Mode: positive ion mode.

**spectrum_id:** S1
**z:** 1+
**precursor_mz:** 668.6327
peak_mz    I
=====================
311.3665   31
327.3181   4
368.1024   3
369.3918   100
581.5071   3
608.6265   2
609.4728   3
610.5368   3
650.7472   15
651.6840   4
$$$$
Ion formula probably C45H82NO2+. A better scan would help confirm this. Much of the strong signal is not assigned to this ion. Elutes at 1756 s.

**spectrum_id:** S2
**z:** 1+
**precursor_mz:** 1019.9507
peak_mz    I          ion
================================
95.0853    13         C7H11+
97.1009    4          C7H13+
107.0853   5          C8H11+
109.1009   11         C8H13+
111.1166   4          C8H15+
119.0856   4          C9H11+
121.1012   6          C9H13+
123.1167   7          C9H15+
133.1013   5          C10H13+
135.1166   12         C10H15+
147.1169   14         C11H15+
149.1324   10         C11H17+
161.1325   16         C12H17+
163.1482   5          C12H19+
175.1481   9          C13H19+
189.1637   5          C14H21+
193.1946   4          C14H25+
203.1793   5          C15H23+
215.1792   6          C16H23+
233.2263   4          C17H29+
243.2103   5          C18H27+
247.2415   5          C18H31+
257.2263   4          C19H29+
259.2421   5          C19H31+
287.2733   5          C21H35+
301.2888   4          C22H37+
363.3256   4          C24H43O2+
369.3512   43         C27H45+
649.5912   5          C45H77O2+
689.6239   9          C48H81O2+
697.6647   7          C51H85+
731.6708   4          C51H87O2+
737.6965   12         C54H89+
743.6708   6          C52H87O2+
757.6835   4          C53H89O2+
1019.9500  100        precursor
$$$$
Ion C72H123O2+, likely [M+H]+ of C72H122O2; structure open. A better scan would help confirm this. Confidence 0.71. Elutes at 1758 s.
Chance of each structure for C72H122O2 [M+H]+: 0.25 CC(C)CCCC(C)C1CCC2C3CC=C4CC(CCCCCCCCC=CCCCCCCCC(=O)OC5CCC6(C)C(=CCC7C6CCC6(C)C(C(C)CCCC(C)C)CCC76)C5)CCC4(C)C3CCC12C; 0.75 other

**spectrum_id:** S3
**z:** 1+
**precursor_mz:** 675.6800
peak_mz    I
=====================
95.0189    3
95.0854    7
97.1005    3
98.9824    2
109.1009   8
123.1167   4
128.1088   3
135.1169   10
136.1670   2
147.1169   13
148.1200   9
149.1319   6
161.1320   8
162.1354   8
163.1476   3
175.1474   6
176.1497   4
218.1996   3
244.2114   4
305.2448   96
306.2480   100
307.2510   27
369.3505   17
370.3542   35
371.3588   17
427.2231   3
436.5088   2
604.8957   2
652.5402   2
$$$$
Fragments with one fitting formula: 161.1320 C12H17+, 149.1319 C11H17+, 147.1169 C11H15+, 135.1169 C10H15+, 109.1009 C8H13+, 95.0854 C7H11+. Elutes at 1762 s.

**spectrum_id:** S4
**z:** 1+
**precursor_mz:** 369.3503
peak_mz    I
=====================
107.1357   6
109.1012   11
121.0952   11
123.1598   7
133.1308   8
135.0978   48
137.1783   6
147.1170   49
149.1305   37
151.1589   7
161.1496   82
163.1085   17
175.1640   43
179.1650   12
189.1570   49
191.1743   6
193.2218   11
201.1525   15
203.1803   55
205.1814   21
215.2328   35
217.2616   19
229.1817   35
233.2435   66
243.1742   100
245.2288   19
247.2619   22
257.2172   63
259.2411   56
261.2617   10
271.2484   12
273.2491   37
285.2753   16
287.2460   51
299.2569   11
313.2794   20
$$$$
Ion formula probably C27H45+. A better scan would help confirm this. Much of the strong signal is not assigned to this ion. Elutes at 1765 s.

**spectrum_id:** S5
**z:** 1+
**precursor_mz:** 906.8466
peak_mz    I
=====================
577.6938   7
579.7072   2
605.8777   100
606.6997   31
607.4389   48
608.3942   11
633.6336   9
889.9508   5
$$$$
Ion formula probably C57H112NO6+. Much of the strong signal is not assigned to this ion. Elutes at 1765 s.

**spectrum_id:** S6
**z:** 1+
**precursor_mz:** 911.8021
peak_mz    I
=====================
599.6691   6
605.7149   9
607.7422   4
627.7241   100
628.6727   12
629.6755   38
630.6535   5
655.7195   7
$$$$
Ion formula C57H108NaO6+; adduct and structure open. A better scan would help confirm this. Elutes at 1767 s.

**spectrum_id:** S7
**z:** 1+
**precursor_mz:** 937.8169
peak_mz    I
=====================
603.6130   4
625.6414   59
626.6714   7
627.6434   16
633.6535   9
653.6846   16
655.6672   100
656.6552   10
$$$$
Ion formula C59H110NaO6+; adduct and structure open. A better scan would help confirm this. Elutes at 1767 s.

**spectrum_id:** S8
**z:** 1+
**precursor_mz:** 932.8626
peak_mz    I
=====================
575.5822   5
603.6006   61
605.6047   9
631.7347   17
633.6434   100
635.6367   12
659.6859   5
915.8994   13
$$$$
Ion formula C59H114NO6+; adduct and structure open. A better scan would help confirm this. Elutes at 1772 s.

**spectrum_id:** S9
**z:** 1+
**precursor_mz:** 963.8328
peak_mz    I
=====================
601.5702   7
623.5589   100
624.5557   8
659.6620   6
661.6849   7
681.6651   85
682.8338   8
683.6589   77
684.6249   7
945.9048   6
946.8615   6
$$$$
Ion formula C61H112NaO6+; adduct and structure open. A better scan would help confirm this. Elutes at 1773 s.

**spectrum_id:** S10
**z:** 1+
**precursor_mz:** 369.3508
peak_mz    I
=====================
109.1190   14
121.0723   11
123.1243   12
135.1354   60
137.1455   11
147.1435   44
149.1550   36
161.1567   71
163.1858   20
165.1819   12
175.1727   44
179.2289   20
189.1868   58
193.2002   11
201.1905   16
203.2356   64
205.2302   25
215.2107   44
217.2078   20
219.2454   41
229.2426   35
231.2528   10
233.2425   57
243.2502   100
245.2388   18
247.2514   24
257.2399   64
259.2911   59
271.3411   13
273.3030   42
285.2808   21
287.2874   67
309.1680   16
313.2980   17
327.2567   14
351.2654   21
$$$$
Ion formula C27H45+; adduct and structure open. A better scan would help confirm this. Much of the strong signal is not assigned to this ion. Elutes at 1776 s.

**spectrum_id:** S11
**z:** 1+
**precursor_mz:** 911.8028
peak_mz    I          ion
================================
95.0852    1          C7H11+
97.1009    1
109.1011   1          C8H13+
123.1168   1
265.2524   1          C18H33O+
267.2681   1          C18H35O+
577.5189   1
599.5002   1          C37H68NaO4+
605.5500   16
606.5537   2
607.5657   8
608.5689   1
627.5317   18         C39H72NaO4+
628.5372   2
629.5479   7
630.5521   1
633.5808   1
655.5630   1          C41H76NaO4+
911.8027   100        precursor
$$$$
Ion C57H108NaO6+, likely [M+Na]+ of C57H108O6; structure open. Class: Glycerolipids. Confidence 0.87. Elutes at 1778 s.

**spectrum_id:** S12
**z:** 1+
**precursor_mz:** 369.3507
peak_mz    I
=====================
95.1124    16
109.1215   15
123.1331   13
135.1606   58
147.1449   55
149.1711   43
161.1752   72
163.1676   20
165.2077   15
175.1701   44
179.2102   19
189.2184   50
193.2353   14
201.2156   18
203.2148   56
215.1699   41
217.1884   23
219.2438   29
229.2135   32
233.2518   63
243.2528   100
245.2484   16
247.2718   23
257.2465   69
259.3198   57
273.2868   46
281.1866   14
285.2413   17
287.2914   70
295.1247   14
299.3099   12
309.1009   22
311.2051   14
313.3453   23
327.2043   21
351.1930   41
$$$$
Ion formula probably C27H45+. A better scan would help confirm this. Much of the strong signal is not assigned to this ion. Elutes at 1788 s.

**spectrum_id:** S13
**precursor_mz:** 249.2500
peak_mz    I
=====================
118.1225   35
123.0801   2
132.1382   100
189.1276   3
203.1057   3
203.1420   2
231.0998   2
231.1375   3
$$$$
Unknown. Elutes at 1788 s.

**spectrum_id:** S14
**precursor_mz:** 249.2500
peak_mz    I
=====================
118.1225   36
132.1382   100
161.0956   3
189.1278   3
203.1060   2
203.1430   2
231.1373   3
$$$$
Unknown. Elutes at 1798 s.

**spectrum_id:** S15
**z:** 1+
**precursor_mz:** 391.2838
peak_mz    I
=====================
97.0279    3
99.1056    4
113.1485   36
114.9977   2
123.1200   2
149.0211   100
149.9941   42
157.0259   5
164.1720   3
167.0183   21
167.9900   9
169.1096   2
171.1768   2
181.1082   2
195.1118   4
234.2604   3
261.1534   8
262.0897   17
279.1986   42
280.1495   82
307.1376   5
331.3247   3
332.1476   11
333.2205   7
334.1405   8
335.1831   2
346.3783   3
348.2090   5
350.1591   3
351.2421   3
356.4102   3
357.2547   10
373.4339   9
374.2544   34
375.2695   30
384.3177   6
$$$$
Ion formula probably C24H39O4+. A better scan would help confirm this. Much of the strong signal is not assigned to this ion. Elutes at 1808 s.

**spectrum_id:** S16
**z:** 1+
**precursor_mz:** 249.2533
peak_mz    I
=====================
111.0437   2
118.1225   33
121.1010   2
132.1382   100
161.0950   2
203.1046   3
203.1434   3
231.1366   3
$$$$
Fragments with one fitting formula: 132.1382 C7H18NO+, 118.1225 C6H16NO+. Elutes at 1808 s.

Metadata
Sample origin: Homo sapiens
MS platform: LTQ Velos ETD
Sample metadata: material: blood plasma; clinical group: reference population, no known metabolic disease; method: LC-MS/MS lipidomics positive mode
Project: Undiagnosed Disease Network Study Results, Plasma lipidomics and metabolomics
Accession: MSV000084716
